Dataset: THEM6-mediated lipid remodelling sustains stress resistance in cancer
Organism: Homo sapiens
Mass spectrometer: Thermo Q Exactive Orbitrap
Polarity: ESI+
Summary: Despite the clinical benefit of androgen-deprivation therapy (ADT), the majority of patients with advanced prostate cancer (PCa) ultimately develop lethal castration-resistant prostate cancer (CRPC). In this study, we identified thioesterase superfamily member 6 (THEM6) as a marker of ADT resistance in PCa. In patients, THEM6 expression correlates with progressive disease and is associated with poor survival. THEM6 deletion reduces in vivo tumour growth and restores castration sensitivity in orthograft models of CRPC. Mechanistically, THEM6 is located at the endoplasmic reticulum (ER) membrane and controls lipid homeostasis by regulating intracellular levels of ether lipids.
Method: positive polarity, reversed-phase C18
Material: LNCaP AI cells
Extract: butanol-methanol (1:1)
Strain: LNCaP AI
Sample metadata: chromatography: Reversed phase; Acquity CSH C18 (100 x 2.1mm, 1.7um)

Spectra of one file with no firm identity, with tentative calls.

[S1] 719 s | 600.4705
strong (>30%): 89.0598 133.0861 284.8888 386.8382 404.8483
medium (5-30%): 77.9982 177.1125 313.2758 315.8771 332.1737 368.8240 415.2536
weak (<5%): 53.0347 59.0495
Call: Likely Polidocanol, CCCCCCCCCCCCOCCOCCOCCOCCOCCOCCOCCOCCOCCO or a close isomer (C30H62O10, [M+NH4]+). Much of the strong signal is not assigned to this ion.

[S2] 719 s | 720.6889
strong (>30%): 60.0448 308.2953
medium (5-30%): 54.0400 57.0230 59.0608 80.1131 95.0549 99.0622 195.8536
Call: Ranked ion formulas (unconfirmed): C46H90NO4+ (42% of fragment height). If C46H90NO4+: assigned ions: 308.2953 C20H38NO+, 60.0448 C2H6NO+. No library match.

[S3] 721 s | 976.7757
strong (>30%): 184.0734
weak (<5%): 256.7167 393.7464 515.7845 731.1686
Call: Probably PC 50:5, C58H106NO8P, as [M+H]+. Confidence 0.81.
Peak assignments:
- m/z 184.0734 C5H15NO4P+

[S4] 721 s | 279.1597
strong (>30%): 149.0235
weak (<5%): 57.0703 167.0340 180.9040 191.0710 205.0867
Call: [M+H]+ of C16H22O4; best candidate, uncertain: MEHP, CCCCC(CC)COC(=O)c1ccccc1C(=O)O. Likely class: Benzene and substituted derivatives. Confidence 0.65.
Peak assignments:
- m/z 149.0235 C8H5O3+ (loss of C8H18O)
Possible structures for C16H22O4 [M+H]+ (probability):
- MEHP, CCCCC(CC)COC(=O)c1ccccc1C(=O)O (0.65)
- Octyl hydrogen phthalate, CCCCCCCCOC(=O)c1ccccc1C(=O)O (0.04)
- none of these (0.31)

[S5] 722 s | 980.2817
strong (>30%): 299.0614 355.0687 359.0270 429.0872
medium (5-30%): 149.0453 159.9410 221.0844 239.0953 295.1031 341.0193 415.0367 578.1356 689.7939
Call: Likely siloxane background ion. Confidence 0.95.

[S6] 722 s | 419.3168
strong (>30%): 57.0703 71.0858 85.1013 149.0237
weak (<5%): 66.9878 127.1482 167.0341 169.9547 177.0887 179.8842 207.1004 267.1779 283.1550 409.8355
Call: Ranked ion formulas (unconfirmed): C26H43O4+ (71% of fragment height). If C26H43O4+: fragment formulas: 149.0237 C8H5O3+, 85.1013 C6H13+, 71.0858 C5H11+, 57.0703 C4H9+. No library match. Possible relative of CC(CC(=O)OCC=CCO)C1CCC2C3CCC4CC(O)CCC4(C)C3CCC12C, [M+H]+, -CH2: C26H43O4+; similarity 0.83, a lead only.

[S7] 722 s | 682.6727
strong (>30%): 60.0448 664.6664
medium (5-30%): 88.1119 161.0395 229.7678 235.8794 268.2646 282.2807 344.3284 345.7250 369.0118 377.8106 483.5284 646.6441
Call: Best ion formula, uncertain: C43H88NO4+.

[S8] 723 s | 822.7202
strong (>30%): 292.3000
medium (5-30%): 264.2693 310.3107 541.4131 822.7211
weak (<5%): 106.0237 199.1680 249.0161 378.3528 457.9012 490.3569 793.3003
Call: Probably HexCer 44:1;O2, C50H97NO8, as [M+H-H2O]+. Confidence 0.73.
Peak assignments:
- m/z 822.7211 C50H96NO7+ precursor
- m/z 541.4131 C31H57O7+
- m/z 310.3107 C20H40NO+
- m/z 292.3000 C20H38N+
- m/z 264.2693 C18H34N+
